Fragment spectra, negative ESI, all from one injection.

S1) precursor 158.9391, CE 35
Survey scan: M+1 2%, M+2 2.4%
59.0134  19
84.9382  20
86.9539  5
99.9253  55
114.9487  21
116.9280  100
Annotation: Likely inorganic or metal-containing ion. Confidence 0.80. It comes off at 92 s.

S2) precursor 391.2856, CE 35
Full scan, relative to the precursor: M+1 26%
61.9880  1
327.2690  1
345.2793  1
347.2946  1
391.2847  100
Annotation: Ion formula C24H39O4-; adduct and structure open. It comes off at 93 s.

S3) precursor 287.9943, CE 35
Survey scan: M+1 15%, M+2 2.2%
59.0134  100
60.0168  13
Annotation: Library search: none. Ranked ion formulas (unconfirmed): C8H8N3O5P2-, score 0.38. Small ions: 59.0134 C2H3O2-. It comes off at 93 s.

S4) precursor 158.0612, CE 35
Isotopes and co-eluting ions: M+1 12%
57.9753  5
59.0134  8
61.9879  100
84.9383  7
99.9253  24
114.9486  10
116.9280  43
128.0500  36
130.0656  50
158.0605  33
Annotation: Ion formula C10H8NO-; adduct and structure open. Some main peaks are unassigned, so the spectrum may be mixed. It comes off at 93 s.

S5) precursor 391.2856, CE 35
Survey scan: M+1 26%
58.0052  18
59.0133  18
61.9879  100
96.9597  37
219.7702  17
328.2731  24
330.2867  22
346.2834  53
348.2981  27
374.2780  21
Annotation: Best ion formula, uncertain: C24H39O4-. Some main peaks are unassigned, so the spectrum may be mixed. It comes off at 93 s.

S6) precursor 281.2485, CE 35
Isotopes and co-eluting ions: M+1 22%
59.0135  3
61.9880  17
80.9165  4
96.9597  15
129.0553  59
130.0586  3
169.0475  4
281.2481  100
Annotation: Best ion formula, uncertain: C18H33O2-. This scan alone may not settle the call. It comes off at 94 s.

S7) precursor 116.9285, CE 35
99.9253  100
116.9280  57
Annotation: Likely inorganic or metal-containing ion. This scan alone may not settle the call. Confidence 0.78. It comes off at 95 s.

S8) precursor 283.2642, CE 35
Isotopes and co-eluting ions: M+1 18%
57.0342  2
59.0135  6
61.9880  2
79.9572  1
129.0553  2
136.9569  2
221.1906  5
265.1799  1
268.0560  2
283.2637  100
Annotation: Ion formula C18H35O2-; adduct and structure open. This scan alone may not settle the call. It comes off at 95 s.

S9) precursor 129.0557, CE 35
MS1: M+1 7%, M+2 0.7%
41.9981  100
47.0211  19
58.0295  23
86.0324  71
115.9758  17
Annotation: Best ion formula, uncertain: C6H9O3-. Possibly formed in the source. Some main peaks are unassigned, so the spectrum may be mixed. It comes off at 95 s.

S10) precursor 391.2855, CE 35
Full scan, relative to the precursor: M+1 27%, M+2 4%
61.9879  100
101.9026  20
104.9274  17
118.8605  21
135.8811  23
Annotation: Best ion formula, uncertain: C24H39O4-. Some main peaks are unassigned, so the spectrum may be mixed. It comes off at 96 s.

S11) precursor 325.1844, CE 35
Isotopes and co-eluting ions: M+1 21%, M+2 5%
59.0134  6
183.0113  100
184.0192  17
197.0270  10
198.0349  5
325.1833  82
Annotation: [M-H]- of C18H30O3S; a weak lead is 4-dodecan-6-ylbenzenesulfonic acid, CCCCCCC(CCCCC)c1ccc(S(=O)(=O)O)cc1 or something close to it. Confidence 0.52. It comes off at 96 s.
Candidates for C18H30O3S [M-H]-, with the chance of each: 4-dodecan-3-ylbenzenesulfonic acid, CCCCCCCCCC(CC)c1ccc(S(=O)(=O)O)cc1 (0.30) | 4-dodecan-2-ylbenzenesulfonic acid, CCCCCCCCCCC(C)c1ccc(S(=O)(=O)O)cc1 (0.09) | 4-dodecan-6-ylbenzenesulfonic acid, CCCCCCC(CCCCC)c1ccc(S(=O)(=O)O)cc1 (0.03) | 4-(4,6,8-trimethylnonan-3-yl)benzenesulfonic acid, CCC(c1ccc(S(=O)(=O)O)cc1)C(C)CC(C)CC(C)C (0.03) | other (0.55)
Peak formulas, by exact mass: 59.0134: C2H3O2- | 183.0113: C8H7O3S- | 184.0192: C8H8O3S-• | 197.0270: C9H9O3S- | 325.1833: C18H29O3S- precursor

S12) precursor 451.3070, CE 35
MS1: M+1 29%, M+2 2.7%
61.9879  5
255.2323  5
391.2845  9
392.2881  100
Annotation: Best ion formula, uncertain: C26H43O6-. Some main peaks are unassigned, so the spectrum may be mixed. It comes off at 96 s.

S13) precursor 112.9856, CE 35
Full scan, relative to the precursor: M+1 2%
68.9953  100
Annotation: [M-H]- of C2HF3O2; a weak lead is Trifluoroacetic acid, O=C(O)C(F)(F)F or something close to it. Confidence 0.52. It comes off at 96 s.
Candidates for C2HF3O2 [M-H]-, with the chance of each: Trifluoroacetic acid, O=C(O)C(F)(F)F (0.49) | other (0.51)
Peak formulas, by exact mass: 68.9953: CF3- (CO2 lost)

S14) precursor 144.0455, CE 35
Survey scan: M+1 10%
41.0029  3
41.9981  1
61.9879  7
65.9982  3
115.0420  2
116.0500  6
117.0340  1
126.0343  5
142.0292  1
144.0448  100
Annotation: Ion formula C9H6NO-; adduct and structure open. Confidence 1.00. It comes off at 96 s.
Peak formulas, by exact mass: 41.0029: C2HO- | 41.9981: CNO- | 65.9982: C3NO- (C6H6 lost) | 115.0420: C8H5N-• | 116.0500: C8H6N- (CO lost) | 117.0340: C8H5O- (HCN lost) | 144.0448: C9H6NO- precursor

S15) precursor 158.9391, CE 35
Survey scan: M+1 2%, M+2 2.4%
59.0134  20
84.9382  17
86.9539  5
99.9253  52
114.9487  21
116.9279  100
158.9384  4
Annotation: Likely inorganic or metal-containing ion. Confidence 0.80. It comes off at 97 s.

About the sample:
Sample origin: Homo sapiens
MS platform: Thermo Orbitrap Fusion Lumos Tribrid
Time: day 28 after CAR T infusion
Clinical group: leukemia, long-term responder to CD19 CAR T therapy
Method: HILIC negative
Material: bone marrow serum
Treatment: CD19 CAR T cell therapy
Sample metadata: outcome: Long-term responders
Dataset: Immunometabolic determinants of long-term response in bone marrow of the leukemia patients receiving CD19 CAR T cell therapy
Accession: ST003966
